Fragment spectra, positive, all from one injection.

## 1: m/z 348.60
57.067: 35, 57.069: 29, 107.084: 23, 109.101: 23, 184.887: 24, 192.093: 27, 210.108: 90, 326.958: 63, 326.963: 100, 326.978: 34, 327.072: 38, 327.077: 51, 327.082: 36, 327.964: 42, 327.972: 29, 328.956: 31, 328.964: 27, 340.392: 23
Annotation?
Low-mass fragments fit 109.101 C8H13+. RT 26.7 min.

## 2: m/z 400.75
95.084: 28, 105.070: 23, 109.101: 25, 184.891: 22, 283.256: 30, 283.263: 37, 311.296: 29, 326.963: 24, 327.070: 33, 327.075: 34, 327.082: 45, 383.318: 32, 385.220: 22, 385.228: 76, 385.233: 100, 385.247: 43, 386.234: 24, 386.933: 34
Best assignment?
Low-mass fragments fit 109.101 C8H13+, 105.070 C8H9+. RT 26.7 min.

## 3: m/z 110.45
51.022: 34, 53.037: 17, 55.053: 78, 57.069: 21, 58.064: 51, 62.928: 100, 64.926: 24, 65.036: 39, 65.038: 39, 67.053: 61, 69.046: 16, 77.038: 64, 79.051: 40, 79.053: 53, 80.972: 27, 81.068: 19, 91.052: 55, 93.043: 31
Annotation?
Unknown. RT 26.7 min.

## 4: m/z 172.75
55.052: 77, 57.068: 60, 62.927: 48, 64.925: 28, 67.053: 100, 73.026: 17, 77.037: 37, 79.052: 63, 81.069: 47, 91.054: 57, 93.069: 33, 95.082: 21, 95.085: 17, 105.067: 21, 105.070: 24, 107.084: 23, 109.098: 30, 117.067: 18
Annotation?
Unknown. RT 26.7 min.

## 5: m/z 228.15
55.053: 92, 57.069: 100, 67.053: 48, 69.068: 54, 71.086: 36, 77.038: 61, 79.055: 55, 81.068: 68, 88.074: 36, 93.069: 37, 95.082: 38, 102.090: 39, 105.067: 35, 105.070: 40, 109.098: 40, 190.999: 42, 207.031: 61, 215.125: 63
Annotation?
Low-mass fragments fit 105.070 C8H9+, 79.055 C6H7+, 71.086 C5H11+. RT 26.7 min.

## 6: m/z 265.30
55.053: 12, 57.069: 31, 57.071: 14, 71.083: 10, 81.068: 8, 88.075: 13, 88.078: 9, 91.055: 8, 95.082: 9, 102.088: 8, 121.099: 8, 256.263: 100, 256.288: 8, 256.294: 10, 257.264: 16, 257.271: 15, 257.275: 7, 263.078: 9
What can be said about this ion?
No annotation. RT 26.7 min.

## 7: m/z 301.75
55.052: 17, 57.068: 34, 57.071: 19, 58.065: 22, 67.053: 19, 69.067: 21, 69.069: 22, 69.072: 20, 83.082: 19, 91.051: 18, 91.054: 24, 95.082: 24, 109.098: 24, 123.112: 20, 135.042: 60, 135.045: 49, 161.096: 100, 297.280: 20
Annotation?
Low-mass fragments fit 58.065 C3H8N+. RT 26.7 min.

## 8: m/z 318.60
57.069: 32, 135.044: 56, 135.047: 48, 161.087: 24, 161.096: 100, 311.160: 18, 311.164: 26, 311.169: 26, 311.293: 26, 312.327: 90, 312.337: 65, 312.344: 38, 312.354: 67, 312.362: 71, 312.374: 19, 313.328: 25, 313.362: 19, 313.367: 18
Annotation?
No confident match or formula. RT 26.7 min.

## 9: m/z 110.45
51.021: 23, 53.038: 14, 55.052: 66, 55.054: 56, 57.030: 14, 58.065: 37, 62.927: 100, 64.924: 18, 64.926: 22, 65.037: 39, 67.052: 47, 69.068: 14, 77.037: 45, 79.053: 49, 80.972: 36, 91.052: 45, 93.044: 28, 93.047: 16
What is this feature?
Unknown. RT 26.7 min.

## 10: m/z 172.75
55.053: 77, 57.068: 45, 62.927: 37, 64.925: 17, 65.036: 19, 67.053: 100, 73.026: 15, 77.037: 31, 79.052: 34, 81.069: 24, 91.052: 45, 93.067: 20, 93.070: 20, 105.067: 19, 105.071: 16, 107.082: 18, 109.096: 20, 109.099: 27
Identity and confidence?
No annotation. RT 26.7 min.

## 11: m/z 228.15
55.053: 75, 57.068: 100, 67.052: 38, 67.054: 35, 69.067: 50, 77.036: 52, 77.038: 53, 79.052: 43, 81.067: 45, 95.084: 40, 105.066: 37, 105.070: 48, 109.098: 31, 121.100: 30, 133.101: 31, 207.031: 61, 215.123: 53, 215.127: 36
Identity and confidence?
Low-mass fragments fit 133.101 C10H13+, 105.070 C8H9+, 67.054 C5H7+. RT 26.7 min.

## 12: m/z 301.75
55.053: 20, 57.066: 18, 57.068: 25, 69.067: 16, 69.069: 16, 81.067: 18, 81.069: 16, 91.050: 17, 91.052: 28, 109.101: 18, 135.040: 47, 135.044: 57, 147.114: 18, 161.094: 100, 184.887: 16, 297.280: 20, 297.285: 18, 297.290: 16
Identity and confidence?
Unknown. RT 26.7 min.

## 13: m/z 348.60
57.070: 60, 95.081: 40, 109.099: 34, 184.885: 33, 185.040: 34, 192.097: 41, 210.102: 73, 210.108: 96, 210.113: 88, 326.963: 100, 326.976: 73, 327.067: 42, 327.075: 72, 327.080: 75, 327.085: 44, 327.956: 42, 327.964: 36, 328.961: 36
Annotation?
Low-mass fragments fit 57.070 C4H9+. RT 26.7 min.

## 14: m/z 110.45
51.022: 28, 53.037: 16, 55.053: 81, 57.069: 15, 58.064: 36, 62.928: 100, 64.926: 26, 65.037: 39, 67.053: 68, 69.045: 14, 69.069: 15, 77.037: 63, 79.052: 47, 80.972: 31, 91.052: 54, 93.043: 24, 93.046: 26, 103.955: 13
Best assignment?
Not annotated. RT 26.7 min.

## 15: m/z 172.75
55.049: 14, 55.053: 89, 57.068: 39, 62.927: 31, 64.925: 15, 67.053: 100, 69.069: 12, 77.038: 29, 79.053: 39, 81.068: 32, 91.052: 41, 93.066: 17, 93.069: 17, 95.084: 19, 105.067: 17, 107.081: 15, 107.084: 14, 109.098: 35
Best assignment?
Unassigned. RT 26.7 min.

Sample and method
Source given for the study: Water
Sample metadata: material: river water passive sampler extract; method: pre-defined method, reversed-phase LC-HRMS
